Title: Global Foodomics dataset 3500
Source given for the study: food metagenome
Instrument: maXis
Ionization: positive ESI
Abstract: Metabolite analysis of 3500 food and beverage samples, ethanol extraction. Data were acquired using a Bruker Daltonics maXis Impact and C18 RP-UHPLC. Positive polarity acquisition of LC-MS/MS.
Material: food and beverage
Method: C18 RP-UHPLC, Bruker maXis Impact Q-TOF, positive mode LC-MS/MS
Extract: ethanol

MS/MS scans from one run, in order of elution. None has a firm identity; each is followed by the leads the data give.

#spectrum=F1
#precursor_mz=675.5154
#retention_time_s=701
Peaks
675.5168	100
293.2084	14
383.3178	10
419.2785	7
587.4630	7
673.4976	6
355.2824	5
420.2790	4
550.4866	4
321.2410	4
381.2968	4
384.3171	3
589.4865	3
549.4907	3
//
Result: Best ion formula, uncertain: C39H72NaO7+. This scan alone may not settle the call.

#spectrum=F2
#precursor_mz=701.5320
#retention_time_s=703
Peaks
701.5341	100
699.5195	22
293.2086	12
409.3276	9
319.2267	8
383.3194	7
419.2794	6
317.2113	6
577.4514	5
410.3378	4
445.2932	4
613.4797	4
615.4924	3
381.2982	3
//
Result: Best ion formula, uncertain: C41H74NaO7+.

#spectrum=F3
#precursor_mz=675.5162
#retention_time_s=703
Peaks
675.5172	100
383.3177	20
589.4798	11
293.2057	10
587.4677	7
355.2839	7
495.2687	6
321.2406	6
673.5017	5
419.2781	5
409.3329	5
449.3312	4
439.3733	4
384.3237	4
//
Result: Best ion formula, uncertain: C39H72NaO7+. This scan alone may not settle the call.

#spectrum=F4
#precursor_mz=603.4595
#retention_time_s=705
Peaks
603.4603	100 C35H64NaO6+ (precursor)
299.2207	11 C15H32NaO4+
465.3925	9 C27H54NaO4+
437.3618	9 C25H50NaO4+
487.3803	7 C29H52NaO4+
321.2035	6
459.3479	6 C27H48NaO4+
466.3951	4
438.3650	3
127.1051	2
300.2143	2
439.3815	2 C27H51O4+
//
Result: Best ion formula, uncertain: C35H64NaO6+.

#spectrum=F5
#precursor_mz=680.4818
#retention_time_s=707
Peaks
607.3925	100 C38H56O4P+ (C4H11N lost)
551.3286	96 C34H48O4P+
495.2669	82 C30H40O4P+
663.4530	65
608.3946	44
552.3320	40
664.4563	36
496.2697	29
439.2058	16 C26H32O4P+
665.4596	8
609.3949	7
553.3350	7
677.5378	6
497.2750	6
//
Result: [M+NH4]+ of C42H63O4P, probably Tris(2,4-di-tert-butylphenyl)phosphate, CC(C)(C)c1ccc(OP(=O)(Oc2ccc(C(C)(C)C)cc2C(C)(C)C)Oc2ccc(C(C)(C)C)cc2C(C)(C)C)c(C(C)(C)C)c1. Estimated probability 0.80.
Structure candidates for C42H63O4P [M+NH4]+, most likely first: Tris(2,4-di-tert-butylphenyl)phosphate, CC(C)(C)c1ccc(OP(=O)(Oc2ccc(C(C)(C)C)cc2C(C)(C)C)Oc2ccc(C(C)(C)C)cc2C(C)(C)C)c(C(C)(C)C)c1 (0.80); none of these (0.20)

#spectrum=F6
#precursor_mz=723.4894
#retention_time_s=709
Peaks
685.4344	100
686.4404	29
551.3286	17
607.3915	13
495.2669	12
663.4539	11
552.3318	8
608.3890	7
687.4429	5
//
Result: Best ion formula, uncertain: C39H71NaO8P+. The selected precursor is its M+2 isotope peak.

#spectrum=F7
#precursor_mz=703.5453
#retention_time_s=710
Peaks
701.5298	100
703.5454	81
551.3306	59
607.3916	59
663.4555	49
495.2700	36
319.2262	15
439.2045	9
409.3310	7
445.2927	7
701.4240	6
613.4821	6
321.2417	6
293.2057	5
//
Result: Best ion formula, uncertain: C41H74NaO7+. The selected precursor is its M+2 isotope peak.

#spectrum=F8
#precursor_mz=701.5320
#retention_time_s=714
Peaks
701.5328	100 C41H74NaO7+ (precursor)
383.3176	10 C23H43O4+
319.2221	10
409.3311	7 C23H46NaO4+
293.2110	7 C16H30NaO3+
407.3192	7 C25H43O4+
613.4784	6
445.2961	5 C25H42NaO5+
419.2760	4
615.4882	4
575.5064	4
321.2390	4
447.3099	4 C25H44NaO5+
614.4728	4
//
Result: Best ion formula, uncertain: C41H74NaO7+.

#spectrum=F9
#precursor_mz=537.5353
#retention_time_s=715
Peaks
282.2803	100 C18H36NO+
283.2830	26
299.3065	23 C18H39N2O+
281.2956	16 C18H37N2+
300.3096	6
537.5356	4 C34H69N2O2+ (precursor)
//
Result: Tentatively N-[2-(hexadecanoylamino)ethyl]hexadecanamide, CCCCCCCCCCCCCCCC(=O)NCCNC(=O)CCCCCCCCCCCCCCC or a related isomer (C34H68N2O2, [M+H]+). Class: Fatty Acyls. Estimated probability 0.68.
Structure candidates for C34H68N2O2 [M+H]+, most likely first: N-[2-(hexadecanoylamino)ethyl]hexadecanamide, CCCCCCCCCCCCCCCC(=O)NCCNC(=O)CCCCCCCCCCCCCCC (0.68); none of these (0.32)

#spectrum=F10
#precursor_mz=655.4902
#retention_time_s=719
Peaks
655.4904	100 C39H68NaO6+ (precursor)
545.4573	14
589.4768	10
405.2990	10 C23H42NaO4+
355.2802	9
567.4427	8
377.2667	7 C21H38NaO4+
590.4863	7
546.4539	6
//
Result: C39H68NaO6+; most likely C39H68O6 as [M+Na]+. No structure assigned. This scan alone may not settle the call. Estimated probability 0.77.

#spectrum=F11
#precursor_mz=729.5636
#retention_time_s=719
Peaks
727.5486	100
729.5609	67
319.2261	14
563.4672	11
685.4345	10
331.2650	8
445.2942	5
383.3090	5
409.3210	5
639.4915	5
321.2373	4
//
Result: Tentative formulas, best first: C40H77N2O9+, score 0.23. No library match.

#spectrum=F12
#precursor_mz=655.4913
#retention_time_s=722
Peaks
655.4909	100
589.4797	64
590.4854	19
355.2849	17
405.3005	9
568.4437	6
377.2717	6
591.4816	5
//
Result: Best ion formula, uncertain: C39H68NaO6+. This scan alone may not settle the call.

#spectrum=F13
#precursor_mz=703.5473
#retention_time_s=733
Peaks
703.5480	100 C41H76NaO7+ (precursor)
293.2101	11 C16H30NaO3+
701.5363	9
321.2422	8 C18H34NaO3+
615.4973	6 C37H68NaO5+ (C4H8O2 lost)
383.3185	6 C23H43O4+
447.3087	5 C25H44NaO5+
411.3507	5 C25H47O4+
616.4982	4
419.2784	4 C23H40NaO5+
449.3248	2 C25H46NaO5+
420.2802	2
409.3357	2
294.2070	2
//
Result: Best ion formula, uncertain: C41H76NaO7+.

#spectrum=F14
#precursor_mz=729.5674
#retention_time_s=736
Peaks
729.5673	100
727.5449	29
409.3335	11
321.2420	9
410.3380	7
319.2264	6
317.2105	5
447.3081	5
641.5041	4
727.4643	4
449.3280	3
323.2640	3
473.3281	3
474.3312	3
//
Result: Best ion formula, uncertain: C43H78NaO7+. This scan alone may not settle the call.

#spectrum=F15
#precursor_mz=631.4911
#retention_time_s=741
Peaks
631.4905	100 C37H68NaO6+ (precursor)
327.2553	10 C19H35O4+
349.2340	7
437.3614	6 C25H50NaO4+
467.4089	6 C27H56NaO4+
465.3899	6
487.3828	5
//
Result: Best ion formula, uncertain: C37H68NaO6+.

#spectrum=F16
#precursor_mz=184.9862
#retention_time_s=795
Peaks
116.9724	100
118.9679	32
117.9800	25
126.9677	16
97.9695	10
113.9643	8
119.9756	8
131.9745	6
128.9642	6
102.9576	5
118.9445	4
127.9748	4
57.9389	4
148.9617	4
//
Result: Likely inorganic or metal-containing ion. Estimated probability 0.80.

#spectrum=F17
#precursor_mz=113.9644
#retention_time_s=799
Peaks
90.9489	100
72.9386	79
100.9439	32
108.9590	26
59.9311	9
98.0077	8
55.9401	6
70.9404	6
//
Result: Likely inorganic or metal-containing ion. Estimated probability 0.80.

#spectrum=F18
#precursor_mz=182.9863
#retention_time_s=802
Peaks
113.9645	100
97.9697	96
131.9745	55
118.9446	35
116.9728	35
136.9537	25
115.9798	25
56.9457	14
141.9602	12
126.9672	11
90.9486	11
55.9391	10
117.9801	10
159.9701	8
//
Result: Likely inorganic or metal-containing ion. Estimated probability 0.80.
